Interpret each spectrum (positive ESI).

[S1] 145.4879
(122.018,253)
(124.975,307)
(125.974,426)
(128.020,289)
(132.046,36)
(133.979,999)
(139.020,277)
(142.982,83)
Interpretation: Reads as inorganic or metal-containing ion. It comes off at 245 s.

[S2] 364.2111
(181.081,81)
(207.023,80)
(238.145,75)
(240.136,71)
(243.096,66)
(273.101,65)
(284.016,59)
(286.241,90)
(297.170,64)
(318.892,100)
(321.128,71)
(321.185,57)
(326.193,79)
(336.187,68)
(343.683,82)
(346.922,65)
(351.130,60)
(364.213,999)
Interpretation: Ion formula probably C20H30NO5+. Another ion of the same compound would help confirm this. It comes off at 246 s.

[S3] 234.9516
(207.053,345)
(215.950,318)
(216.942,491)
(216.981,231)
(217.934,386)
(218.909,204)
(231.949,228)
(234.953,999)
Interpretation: Reads as inorganic or metal-containing ion. This scan alone may not settle the call. It comes off at 246 s.

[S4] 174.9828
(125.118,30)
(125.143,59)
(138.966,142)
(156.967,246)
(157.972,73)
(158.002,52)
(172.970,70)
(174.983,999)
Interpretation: Reads as inorganic or metal-containing ion. This scan alone may not settle the call. It comes off at 241 s.

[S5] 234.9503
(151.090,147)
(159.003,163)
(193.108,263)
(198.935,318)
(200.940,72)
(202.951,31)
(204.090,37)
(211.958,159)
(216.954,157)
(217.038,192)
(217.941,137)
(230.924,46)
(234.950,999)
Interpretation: Reads as inorganic or metal-containing ion. This scan alone may not settle the call. It comes off at 241 s.

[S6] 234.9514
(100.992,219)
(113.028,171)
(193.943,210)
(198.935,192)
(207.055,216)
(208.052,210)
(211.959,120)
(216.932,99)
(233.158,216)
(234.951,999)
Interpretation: Reads as inorganic or metal-containing ion. This scan alone may not settle the call. It comes off at 252 s.

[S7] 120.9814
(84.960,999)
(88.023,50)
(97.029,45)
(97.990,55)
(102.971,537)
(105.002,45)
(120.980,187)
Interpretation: Reads as inorganic or metal-containing ion. This scan alone may not settle the call. It comes off at 252 s.

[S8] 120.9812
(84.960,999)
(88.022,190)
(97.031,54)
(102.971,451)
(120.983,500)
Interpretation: Reads as inorganic or metal-containing ion. This scan alone may not settle the call. It comes off at 244 s.

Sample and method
Organism: Homo sapiens
MS platform: maXis
Preparation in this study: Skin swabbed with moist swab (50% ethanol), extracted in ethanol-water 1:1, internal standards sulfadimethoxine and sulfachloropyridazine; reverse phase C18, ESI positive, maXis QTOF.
This injection: material: facial skin swab; extract: ethanol-water 1:1; method: C18 reverse phase, ESI positive, maXis; clinical group: healthy
Study: Shiseido skin samples
